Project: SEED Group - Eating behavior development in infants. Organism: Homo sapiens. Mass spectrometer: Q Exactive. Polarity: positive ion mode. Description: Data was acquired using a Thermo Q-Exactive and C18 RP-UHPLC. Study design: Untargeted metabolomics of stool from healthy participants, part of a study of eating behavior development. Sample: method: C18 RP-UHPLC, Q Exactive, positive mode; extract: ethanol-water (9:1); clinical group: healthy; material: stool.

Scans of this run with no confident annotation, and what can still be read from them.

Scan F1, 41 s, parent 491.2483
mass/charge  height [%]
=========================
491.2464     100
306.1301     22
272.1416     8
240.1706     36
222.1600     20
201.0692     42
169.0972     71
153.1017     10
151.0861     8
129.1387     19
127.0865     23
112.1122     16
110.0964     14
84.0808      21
By mass alone: 169.0972 C8H13N2O2+, 129.1387 C7H17N2+, 127.0865 C6H11N2O+, 112.1122 C7H14N+, 110.0964 C7H12N+, 84.0808 C5H10N+.

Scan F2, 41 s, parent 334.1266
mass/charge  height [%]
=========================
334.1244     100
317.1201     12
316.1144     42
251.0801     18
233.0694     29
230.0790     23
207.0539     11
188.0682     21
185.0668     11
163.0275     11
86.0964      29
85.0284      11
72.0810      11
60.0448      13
C15H21NNaO6+; most likely C15H21NO6 as [M+Na]+. No structure assigned. This scan alone may not settle the call. Confidence 0.87.
Peak formulas, by exact mass: 60.0448 C2H6NO+ | 72.0810 C4H10N+ | 85.0284 C4H5O2+ | 86.0964 C5H12N+ | 188.0682 C9H11NNaO2+ | 230.0790 C11H13NNaO3+ | 316.1144 C15H19NNaO5+ | 334.1244 C15H21NNaO6+ precursor

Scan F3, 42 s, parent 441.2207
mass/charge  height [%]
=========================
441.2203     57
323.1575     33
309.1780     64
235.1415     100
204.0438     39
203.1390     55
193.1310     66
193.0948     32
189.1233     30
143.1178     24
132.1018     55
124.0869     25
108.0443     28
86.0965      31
Mass differences fit C5H8O4 to 309.1780. By mass alone: 143.1178 C7H15N2O+, 132.1018 C6H14NO2+, 124.0869 C6H10N3+, 108.0443 C6H6NO+, 86.0965 C5H12N+.

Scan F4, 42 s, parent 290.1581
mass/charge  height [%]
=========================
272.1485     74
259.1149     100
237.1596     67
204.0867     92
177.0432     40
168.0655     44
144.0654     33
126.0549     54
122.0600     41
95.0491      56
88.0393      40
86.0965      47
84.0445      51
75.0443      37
Mass differences fit H2O to 272.1485, CH5N to 259.1149. By mass alone: 144.0654 C6H10NO3+, 126.0549 C6H8NO2+, 122.0600 C7H8NO+, 95.0491 C6H7O+, 88.0393 C3H6NO2+, 86.0965 C5H12N+, 84.0445 C4H6NO+, 75.0443 C3H7O2+.

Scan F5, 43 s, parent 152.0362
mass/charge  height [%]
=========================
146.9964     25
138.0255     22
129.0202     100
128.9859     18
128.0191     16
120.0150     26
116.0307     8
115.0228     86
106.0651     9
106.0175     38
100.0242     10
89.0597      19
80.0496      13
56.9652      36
By mass alone: 89.0597 C4H9O2+, 80.0496 C5H6N+.

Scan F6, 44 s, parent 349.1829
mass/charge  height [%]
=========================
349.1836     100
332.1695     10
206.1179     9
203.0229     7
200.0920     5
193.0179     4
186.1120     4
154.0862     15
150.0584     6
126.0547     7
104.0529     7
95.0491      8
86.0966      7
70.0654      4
By mass alone: 154.0862 C8H12NO2+, 126.0547 C6H8NO2+, 95.0491 C6H7O+, 86.0966 C5H12N+, 70.0654 C4H8N+.

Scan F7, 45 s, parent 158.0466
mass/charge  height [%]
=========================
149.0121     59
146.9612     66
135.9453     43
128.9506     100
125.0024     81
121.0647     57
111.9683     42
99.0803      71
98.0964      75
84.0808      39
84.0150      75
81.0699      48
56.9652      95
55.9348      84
By mass alone: 81.0699 C6H9+.

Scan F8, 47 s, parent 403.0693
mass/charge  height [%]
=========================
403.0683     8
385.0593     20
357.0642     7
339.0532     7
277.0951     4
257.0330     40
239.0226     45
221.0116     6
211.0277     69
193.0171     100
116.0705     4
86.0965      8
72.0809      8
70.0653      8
Mass differences fit H2O to 385.0593. By mass alone: 86.0965 C5H12N+, 72.0809 C4H10N+, 70.0653 C4H8N+.

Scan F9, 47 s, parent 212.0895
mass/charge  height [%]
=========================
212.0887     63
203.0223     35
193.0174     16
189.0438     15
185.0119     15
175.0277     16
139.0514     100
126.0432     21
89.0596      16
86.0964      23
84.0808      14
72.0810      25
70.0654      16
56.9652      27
By mass alone: 89.0596 C4H9O2+, 86.0964 C5H12N+, 84.0808 C5H10N+, 72.0810 C4H10N+, 70.0654 C4H8N+.

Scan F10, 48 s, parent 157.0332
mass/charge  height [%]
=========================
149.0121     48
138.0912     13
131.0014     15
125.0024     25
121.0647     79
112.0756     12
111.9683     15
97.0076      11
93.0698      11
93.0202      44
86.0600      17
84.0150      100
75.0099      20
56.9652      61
By mass alone: 93.0698 C7H9+, 86.0600 C4H8NO+.

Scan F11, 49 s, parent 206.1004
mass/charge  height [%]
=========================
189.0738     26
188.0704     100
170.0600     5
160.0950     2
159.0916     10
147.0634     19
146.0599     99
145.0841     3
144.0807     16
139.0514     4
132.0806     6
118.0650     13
[M+H]+ of C11H12N2O2, probably Tryptophan, NC(Cc1c[nH]c2ccccc12)C(=O)O. Likely class: Indoles and derivatives. What was isolated is the M+1 isotope of that ion. Confidence 0.79.

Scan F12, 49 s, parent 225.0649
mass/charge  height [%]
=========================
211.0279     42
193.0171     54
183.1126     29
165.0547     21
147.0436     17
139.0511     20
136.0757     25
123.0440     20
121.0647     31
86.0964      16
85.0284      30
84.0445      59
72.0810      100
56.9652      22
By mass alone: 123.0440 C7H7O2+, 121.0647 C8H9O+, 86.0964 C5H12N+, 85.0284 C4H5O2+, 84.0445 C4H6NO+, 72.0810 C4H10N+.

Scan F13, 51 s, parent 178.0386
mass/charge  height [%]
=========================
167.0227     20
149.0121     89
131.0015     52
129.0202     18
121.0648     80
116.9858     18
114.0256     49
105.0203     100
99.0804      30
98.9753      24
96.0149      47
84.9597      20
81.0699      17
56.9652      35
By mass alone: 99.0804 C6H11O+.

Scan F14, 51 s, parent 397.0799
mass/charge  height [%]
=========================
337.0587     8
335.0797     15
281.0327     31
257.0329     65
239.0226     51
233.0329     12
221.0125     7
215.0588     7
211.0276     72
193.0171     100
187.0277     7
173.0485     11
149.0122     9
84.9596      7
No confident match or formula.

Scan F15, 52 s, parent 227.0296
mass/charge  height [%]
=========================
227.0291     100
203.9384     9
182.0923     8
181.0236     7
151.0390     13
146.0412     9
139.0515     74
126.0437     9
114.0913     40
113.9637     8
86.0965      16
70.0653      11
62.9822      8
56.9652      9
No annotation.

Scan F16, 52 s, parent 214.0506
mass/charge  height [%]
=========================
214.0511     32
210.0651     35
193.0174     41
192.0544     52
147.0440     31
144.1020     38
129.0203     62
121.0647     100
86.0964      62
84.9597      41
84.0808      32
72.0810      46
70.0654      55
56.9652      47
Composition C7H13NNaO3S+; not identified further. Another ion of the same compound would help confirm this.

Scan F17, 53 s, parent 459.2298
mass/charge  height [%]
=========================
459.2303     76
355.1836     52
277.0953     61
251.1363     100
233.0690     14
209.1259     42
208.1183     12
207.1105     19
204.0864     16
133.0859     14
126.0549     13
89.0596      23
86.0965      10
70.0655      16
By mass alone: 126.0549 C6H8NO2+, 89.0596 C4H9O2+, 86.0965 C5H12N+, 70.0655 C4H8N+.

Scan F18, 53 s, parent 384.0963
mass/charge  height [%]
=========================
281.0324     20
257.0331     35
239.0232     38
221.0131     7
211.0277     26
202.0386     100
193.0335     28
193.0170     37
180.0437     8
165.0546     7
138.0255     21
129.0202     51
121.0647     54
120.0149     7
By mass alone: 121.0647 C8H9O+.

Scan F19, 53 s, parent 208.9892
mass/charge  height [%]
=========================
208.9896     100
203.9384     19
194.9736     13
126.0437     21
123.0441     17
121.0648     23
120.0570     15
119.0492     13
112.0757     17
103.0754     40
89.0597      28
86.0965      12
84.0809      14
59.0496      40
Unassigned.

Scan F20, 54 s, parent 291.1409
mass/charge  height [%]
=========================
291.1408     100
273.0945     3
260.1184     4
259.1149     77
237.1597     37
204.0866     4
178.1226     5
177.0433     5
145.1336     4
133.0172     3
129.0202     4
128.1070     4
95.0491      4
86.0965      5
Mass differences fit CH4O to 259.1149. By mass alone: 128.1070 C7H14NO+, 95.0491 C6H7O+, 86.0965 C5H12N+.

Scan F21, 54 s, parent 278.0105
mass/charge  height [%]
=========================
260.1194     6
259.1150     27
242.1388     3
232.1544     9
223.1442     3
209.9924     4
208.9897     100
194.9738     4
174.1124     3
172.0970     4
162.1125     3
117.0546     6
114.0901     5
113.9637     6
Reads as iron adduct ion (FeC8H15N2O3Cl+). Confidence 0.78.

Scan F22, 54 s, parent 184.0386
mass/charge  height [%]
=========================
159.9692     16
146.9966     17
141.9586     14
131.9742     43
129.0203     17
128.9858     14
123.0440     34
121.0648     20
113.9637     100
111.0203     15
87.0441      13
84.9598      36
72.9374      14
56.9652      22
By mass alone: 121.0648 C8H9O+, 87.0441 C4H7O2+.

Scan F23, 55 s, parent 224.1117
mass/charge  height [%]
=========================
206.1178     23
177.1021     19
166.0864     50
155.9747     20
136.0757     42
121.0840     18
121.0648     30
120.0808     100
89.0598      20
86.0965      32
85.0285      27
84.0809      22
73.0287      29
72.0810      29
Tentatively Glycyl-phenylalanine, NCC(=O)NC(Cc1ccccc1)C(=O)O or a related isomer (C11H14N2O3, [M+H]+). What was isolated is the M+1 isotope of that ion. Confidence 0.54.

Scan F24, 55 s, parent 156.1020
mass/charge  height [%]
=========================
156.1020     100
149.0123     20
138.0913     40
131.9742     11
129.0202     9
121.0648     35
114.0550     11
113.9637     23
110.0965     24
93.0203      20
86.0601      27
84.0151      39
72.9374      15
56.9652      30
Composition C8H14NO2+; not identified further.

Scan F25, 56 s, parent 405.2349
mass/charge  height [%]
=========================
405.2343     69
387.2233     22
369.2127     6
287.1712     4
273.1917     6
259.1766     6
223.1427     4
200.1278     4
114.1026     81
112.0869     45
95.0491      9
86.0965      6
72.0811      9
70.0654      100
By mass alone: 114.1026 C5H12N3+, 112.0869 C5H10N3+, 95.0491 C6H7O+, 86.0965 C5H12N+, 72.0811 C4H10N+, 70.0654 C4H8N+. Ranked ion formulas (unconfirmed): C17H33N4O7+, score 0.25.

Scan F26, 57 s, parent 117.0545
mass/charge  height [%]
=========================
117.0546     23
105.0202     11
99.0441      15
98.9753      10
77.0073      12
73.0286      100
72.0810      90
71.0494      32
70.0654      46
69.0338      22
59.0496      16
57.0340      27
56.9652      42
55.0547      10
Mass differences fit H2O to 99.0441, CH2O2 to 71.0494, C2H4O2 to 57.0340. By mass alone: 99.0441 C5H7O2+, 73.0286 C3H5O2+, 71.0494 C4H7O+, 69.0338 C4H5O+, 59.0496 C3H7O+, 57.0340 C3H5O+, 55.0547 C4H7+.

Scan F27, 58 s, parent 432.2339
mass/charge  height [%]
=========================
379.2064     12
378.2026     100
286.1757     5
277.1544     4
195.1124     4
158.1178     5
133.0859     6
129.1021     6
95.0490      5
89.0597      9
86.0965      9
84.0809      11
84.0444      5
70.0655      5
Mass differences fit 3 H2O to 378.2026. Ranked ion formulas (unconfirmed): C19H34N3O8+, score 0.57. Top candidate: [M+H]+ of C19H33N3O8. Under C19H34N3O8+: fragment formulas: 378.2026 C19H28N3O5+, 286.1757 C13H24N3O4+, 158.1178 C8H16NO2+, 129.1021 C6H13N2O+, 95.0490 C6H7O+, 89.0597 C4H9O2+, 86.0965 C5H12N+, 84.0809 C5H10N+, 84.0444 C4H6NO+, 70.0655 C4H8N+.

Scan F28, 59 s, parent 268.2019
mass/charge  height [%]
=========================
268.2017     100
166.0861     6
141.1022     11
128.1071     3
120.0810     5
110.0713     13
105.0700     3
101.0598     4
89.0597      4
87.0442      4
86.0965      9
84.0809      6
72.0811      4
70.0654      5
Best ion formula, uncertain: C14H26N3O2+. Confidence 0.68.
Peak formulas, by exact mass: 70.0654 C4H8N+ | 72.0811 C4H10N+ | 84.0809 C5H10N+ | 86.0965 C5H12N+ | 87.0442 C4H7O2+ | 101.0598 C5H9O2+ | 105.0700 C8H9+ | 110.0713 C5H8N3+ | 120.0810 C8H10N+ | 128.1071 C7H14NO+ | 141.1022 C7H13N2O+ | 166.0861 C9H12NO2+ | 268.2017 C14H26N3O2+ precursor

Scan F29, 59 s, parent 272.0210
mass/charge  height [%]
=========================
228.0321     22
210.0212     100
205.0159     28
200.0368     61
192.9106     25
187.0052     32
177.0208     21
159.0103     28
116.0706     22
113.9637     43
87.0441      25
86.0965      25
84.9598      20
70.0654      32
Mass differences fit CO2 to 228.0321. By mass alone: 87.0441 C4H7O2+, 70.0654 C4H8N+.
